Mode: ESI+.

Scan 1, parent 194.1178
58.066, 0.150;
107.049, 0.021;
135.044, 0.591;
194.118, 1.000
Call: Tentatively (4-carboxyphenyl)methyl-trimethylazanium, C[N+](C)(C)Cc1ccc(C(=O)O)cc1 (C11H16NO2, [M]+). Elutes at 1.6 min.
Chance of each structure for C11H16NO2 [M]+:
- 58% (4-carboxyphenyl)methyl-trimethylazanium, C[N+](C)(C)Cc1ccc(C(=O)O)cc1
- 6% (3-carboxyphenyl)methyl-trimethylazanium, C[N+](C)(C)Cc1cccc(C(=O)O)c1
- 36% none of these
Peaks:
- 194.118 C11H16NO2+ precursor
- 135.044 C8H7O2+ (C3H9N lost)
- 58.066 C3H8N+ (C8H8O2 lost)

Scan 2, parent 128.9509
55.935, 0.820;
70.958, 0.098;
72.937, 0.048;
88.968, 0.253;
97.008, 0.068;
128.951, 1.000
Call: Likely inorganic or metal-containing ion. Elutes at 1.6 min.

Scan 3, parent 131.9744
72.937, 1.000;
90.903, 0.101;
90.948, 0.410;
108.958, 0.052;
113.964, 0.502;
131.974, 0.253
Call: Likely inorganic or metal-containing ion. Elutes at 1.6 min.

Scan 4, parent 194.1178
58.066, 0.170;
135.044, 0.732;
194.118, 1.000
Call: Tentatively (4-carboxyphenyl)methyl-trimethylazanium, C[N+](C)(C)Cc1ccc(C(=O)O)cc1 (C11H16NO2, [M]+). Elutes at 2.1 min.
Chance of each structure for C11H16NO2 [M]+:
- 58% (4-carboxyphenyl)methyl-trimethylazanium, C[N+](C)(C)Cc1ccc(C(=O)O)cc1
- 6% (3-carboxyphenyl)methyl-trimethylazanium, C[N+](C)(C)Cc1cccc(C(=O)O)c1
- 36% none of these
Peaks:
- 194.118 C11H16NO2+ precursor
- 135.044 C8H7O2+ (C3H9N lost)
- 58.066 C3H8N+ (C8H8O2 lost)

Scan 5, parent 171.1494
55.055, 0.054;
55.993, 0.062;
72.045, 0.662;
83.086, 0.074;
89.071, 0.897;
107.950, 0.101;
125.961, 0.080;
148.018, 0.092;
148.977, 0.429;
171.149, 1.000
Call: C9H19N2O+; most likely C9H18N2O as [M+H]+. No structure assigned. Elutes at 2.1 min.
Chance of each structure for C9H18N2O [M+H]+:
- 27% 3-Cyclohexyl-1,1-dimethylurea, CN(C)C(=O)NC1CCCCC1
- 73% none of these
Peaks:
- 171.149 C9H19N2O+ precursor
- 89.071 C3H9N2O+ (C6H10 lost)
- 83.086 C6H11+ (C3H8N2O lost)
- 72.045 C3H6NO+ (C6H13N lost)
- 55.055 C4H7+ (C5H12N2O lost)

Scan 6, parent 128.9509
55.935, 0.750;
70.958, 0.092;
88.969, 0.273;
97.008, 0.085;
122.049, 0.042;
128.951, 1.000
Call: Likely inorganic or metal-containing ion. Elutes at 2.1 min.

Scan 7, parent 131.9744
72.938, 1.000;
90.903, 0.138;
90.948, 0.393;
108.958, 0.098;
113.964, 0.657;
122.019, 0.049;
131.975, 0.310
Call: Likely inorganic or metal-containing ion. Elutes at 2.1 min.

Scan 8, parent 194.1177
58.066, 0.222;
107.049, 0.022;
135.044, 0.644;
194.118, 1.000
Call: Tentatively (4-carboxyphenyl)methyl-trimethylazanium, C[N+](C)(C)Cc1ccc(C(=O)O)cc1 (C11H16NO2, [M]+). Elutes at 2.6 min.
Chance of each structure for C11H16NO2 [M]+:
- 58% (4-carboxyphenyl)methyl-trimethylazanium, C[N+](C)(C)Cc1ccc(C(=O)O)cc1
- 6% (3-carboxyphenyl)methyl-trimethylazanium, C[N+](C)(C)Cc1cccc(C(=O)O)c1
- 36% none of these
Peaks:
- 194.118 C11H16NO2+ precursor
- 135.044 C8H7O2+ (C3H9N lost)
- 58.066 C3H8N+ (C8H8O2 lost)

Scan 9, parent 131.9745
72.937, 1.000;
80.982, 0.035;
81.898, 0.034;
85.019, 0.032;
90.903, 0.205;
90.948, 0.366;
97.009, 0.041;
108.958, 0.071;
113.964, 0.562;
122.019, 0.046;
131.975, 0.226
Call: Likely inorganic or metal-containing ion. Elutes at 2.7 min.

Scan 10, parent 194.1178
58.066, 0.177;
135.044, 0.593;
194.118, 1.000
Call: C11H16NO2+; most likely C11H15NO2 as [M+H]+. No structure assigned. Elutes at 3.1 min.
Chance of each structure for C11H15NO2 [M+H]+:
- 23% 1,3-Benzodioxolylbutanamine, CCC(N)Cc1ccc2c(c1)OCO2
- 5% 3-[[ethyl(methyl)amino]methyl]benzoic acid, CCN(C)Cc1cccc(C(=O)O)c1
- 72% none of these
Peaks:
- 194.118 C11H16NO2+ precursor
- 135.044 C8H7O2+ (C3H9N lost)
- 58.066 C3H8N+ (C8H8O2 lost)

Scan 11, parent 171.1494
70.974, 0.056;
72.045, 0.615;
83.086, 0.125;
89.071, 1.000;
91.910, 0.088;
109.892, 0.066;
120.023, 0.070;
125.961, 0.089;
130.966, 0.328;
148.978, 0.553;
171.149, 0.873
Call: [M+H]+ of C9H18N2O; a weak lead is 3-Cyclohexyl-1,1-dimethylurea, CN(C)C(=O)NC1CCCCC1 or something close to it. Elutes at 3.1 min.
Chance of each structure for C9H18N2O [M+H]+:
- 46% 3-Cyclohexyl-1,1-dimethylurea, CN(C)C(=O)NC1CCCCC1
- 54% none of these
Peaks:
- 171.149 C9H19N2O+ precursor
- 89.071 C3H9N2O+ (C6H10 lost)
- 83.086 C6H11+ (C3H8N2O lost)
- 72.045 C3H6NO+ (C6H13N lost)

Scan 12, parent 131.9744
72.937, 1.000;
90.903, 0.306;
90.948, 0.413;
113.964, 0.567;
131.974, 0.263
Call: Likely inorganic or metal-containing ion. Elutes at 3.2 min.

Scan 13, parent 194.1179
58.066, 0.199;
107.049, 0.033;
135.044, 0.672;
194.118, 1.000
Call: Tentatively (4-carboxyphenyl)methyl-trimethylazanium, C[N+](C)(C)Cc1ccc(C(=O)O)cc1 (C11H16NO2, [M]+). Elutes at 3.6 min.
Chance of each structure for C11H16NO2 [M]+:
- 58% (4-carboxyphenyl)methyl-trimethylazanium, C[N+](C)(C)Cc1ccc(C(=O)O)cc1
- 6% (3-carboxyphenyl)methyl-trimethylazanium, C[N+](C)(C)Cc1cccc(C(=O)O)c1
- 36% none of these
Peaks:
- 194.118 C11H16NO2+ precursor
- 135.044 C8H7O2+ (C3H9N lost)
- 107.049 C7H7O+ (C4H9NO lost)
- 58.066 C3H8N+ (C8H8O2 lost)

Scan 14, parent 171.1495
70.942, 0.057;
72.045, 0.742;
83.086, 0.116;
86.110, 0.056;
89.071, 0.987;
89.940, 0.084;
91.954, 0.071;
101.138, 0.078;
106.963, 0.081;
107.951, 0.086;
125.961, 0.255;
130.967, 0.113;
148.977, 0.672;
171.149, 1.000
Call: [M+H]+ of C9H18N2O; a weak lead is 3-Cyclohexyl-1,1-dimethylurea, CN(C)C(=O)NC1CCCCC1 or something close to it. Elutes at 3.6 min.
Chance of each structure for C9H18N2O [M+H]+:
- 46% 3-Cyclohexyl-1,1-dimethylurea, CN(C)C(=O)NC1CCCCC1
- 54% none of these
Peaks:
- 171.149 C9H19N2O+ precursor
- 89.071 C3H9N2O+ (C6H10 lost)
- 83.086 C6H11+ (C3H8N2O lost)
- 72.045 C3H6NO+ (C6H13N lost)

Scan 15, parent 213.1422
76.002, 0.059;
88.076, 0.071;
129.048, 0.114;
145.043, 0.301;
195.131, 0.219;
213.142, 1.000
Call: Precursor loses H2O to 195.131. Elutes at 3.6 min.

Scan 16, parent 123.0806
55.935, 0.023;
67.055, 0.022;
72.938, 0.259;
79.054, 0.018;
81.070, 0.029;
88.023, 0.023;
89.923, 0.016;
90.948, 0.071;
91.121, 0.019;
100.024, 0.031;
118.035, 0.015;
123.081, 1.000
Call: Composition C8H11O+; not identified further. This scan alone may not settle the call. Elutes at 3.8 min.

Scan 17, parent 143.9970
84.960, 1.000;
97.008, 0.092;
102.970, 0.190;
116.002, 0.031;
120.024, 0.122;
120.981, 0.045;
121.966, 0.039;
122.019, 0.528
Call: Likely inorganic or metal-containing ion. This scan alone may not settle the call. Elutes at 3.8 min.

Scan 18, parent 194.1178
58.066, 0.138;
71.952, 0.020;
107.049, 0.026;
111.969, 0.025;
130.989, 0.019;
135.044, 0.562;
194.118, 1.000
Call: Tentatively (4-carboxyphenyl)methyl-trimethylazanium, C[N+](C)(C)Cc1ccc(C(=O)O)cc1 (C11H16NO2, [M]+). Elutes at 4.1 min.
Chance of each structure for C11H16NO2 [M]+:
- 58% (4-carboxyphenyl)methyl-trimethylazanium, C[N+](C)(C)Cc1ccc(C(=O)O)cc1
- 6% (3-carboxyphenyl)methyl-trimethylazanium, C[N+](C)(C)Cc1cccc(C(=O)O)c1
- 36% none of these
Peaks:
- 194.118 C11H16NO2+ precursor
- 135.044 C8H7O2+ (C3H9N lost)
- 107.049 C7H7O+ (C4H9NO lost)
- 58.066 C3H8N+ (C8H8O2 lost)

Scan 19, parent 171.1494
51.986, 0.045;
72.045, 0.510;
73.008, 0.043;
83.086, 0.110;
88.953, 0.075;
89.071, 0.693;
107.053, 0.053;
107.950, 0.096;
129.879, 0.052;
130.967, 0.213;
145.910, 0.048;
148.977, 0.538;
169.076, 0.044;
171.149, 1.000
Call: [M+H]+ of C9H18N2O; a weak lead is 3-Cyclohexyl-1,1-dimethylurea, CN(C)C(=O)NC1CCCCC1 or something close to it. Elutes at 4.1 min.
Chance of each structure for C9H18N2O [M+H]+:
- 46% 3-Cyclohexyl-1,1-dimethylurea, CN(C)C(=O)NC1CCCCC1
- 54% none of these
Peaks:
- 171.149 C9H19N2O+ precursor
- 89.071 C3H9N2O+ (C6H10 lost)
- 83.086 C6H11+ (C3H8N2O lost)
- 72.045 C3H6NO+ (C6H13N lost)

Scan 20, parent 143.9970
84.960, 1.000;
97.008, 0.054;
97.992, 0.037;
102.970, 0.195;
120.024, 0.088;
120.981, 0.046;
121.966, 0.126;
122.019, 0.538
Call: Likely inorganic or metal-containing ion. This scan alone may not settle the call. Elutes at 4.3 min.

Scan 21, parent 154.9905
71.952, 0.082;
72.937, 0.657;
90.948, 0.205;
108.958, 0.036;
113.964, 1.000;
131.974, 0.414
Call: Likely inorganic or metal-containing ion. Elutes at 4.6 min.

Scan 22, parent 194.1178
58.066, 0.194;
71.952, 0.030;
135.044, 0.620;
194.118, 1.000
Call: [M]+ of C11H16NO2; a weak lead is (4-carboxyphenyl)methyl-trimethylazanium, C[N+](C)(C)Cc1ccc(C(=O)O)cc1 or something close to it. Elutes at 4.6 min.
Chance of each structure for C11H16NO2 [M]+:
- 47% (4-carboxyphenyl)methyl-trimethylazanium, C[N+](C)(C)Cc1ccc(C(=O)O)cc1
- 3% (3-carboxyphenyl)methyl-trimethylazanium, C[N+](C)(C)Cc1cccc(C(=O)O)c1
- 50% none of these
Peaks:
- 194.118 C11H16NO2+ precursor
- 135.044 C8H7O2+ (C3H9N lost)
- 58.066 C3H8N+ (C8H8O2 lost)

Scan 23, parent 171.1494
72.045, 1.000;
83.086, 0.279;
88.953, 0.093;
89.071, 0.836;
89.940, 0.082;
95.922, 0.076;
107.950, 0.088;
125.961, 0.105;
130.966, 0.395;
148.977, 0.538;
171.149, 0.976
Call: [M+H]+ of C9H18N2O; a weak lead is 3-Cyclohexyl-1,1-dimethylurea, CN(C)C(=O)NC1CCCCC1 or something close to it. Elutes at 4.6 min.
Chance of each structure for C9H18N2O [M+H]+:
- 47% 3-Cyclohexyl-1,1-dimethylurea, CN(C)C(=O)NC1CCCCC1
- 53% none of these
Peaks:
- 171.149 C9H19N2O+ precursor
- 89.071 C3H9N2O+ (C6H10 lost)
- 83.086 C6H11+ (C3H8N2O lost)
- 72.045 C3H6NO+ (C6H13N lost)

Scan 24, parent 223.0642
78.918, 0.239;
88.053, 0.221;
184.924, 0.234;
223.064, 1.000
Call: Ion formula probably C9H19S3+. Elutes at 4.7 min.

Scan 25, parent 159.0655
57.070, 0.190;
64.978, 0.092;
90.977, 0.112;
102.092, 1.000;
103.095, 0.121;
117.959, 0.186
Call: No confident match or formula. Elutes at 4.7 min.

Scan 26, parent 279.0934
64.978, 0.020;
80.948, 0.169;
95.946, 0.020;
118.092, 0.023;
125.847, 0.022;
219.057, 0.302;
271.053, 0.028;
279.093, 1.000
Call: Ion formula probably C18H16OP+. This scan alone may not settle the call. Elutes at 4.8 min.

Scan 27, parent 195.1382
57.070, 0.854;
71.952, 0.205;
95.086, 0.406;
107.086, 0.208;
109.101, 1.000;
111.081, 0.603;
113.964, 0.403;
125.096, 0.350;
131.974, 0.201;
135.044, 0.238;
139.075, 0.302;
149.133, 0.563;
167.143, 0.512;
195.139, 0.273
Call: C12H19O2+; most likely C12H18O2 as [M+H]+. No structure assigned. Elutes at 4.8 min.
Peaks:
- 195.139 C12H19O2+ precursor
- 167.143 C11H19O+ (CO lost)
- 149.133 C11H17+ (CH2O2 lost)
- 139.075 C8H11O2+ (C4H8 lost)
- 125.096 C8H13O+ (C4H6O lost)
- 111.081 C7H11O+ (C5H8O lost)
- 109.101 C8H13+ (C4H6O2 lost)
- 107.086 C8H11+ (C4H8O2 lost)
- 95.086 C7H11+ (C5H8O2 lost)
- 57.070 C4H9+ (C8H10O2 lost)

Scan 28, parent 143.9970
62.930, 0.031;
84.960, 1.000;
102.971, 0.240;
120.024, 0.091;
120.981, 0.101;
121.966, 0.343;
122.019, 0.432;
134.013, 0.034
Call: Likely inorganic or metal-containing ion. Elutes at 4.8 min.

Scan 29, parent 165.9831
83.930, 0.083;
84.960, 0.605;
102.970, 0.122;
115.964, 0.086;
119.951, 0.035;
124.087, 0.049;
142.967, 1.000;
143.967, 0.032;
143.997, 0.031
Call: Likely inorganic or metal-containing ion. Elutes at 4.9 min.

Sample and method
Acquired on: Q Exactive
Run type: blank
Method: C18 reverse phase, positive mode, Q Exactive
Data set: ONR Primary - Stool
Keywords: GNPS, stool, sleep, metabolomics
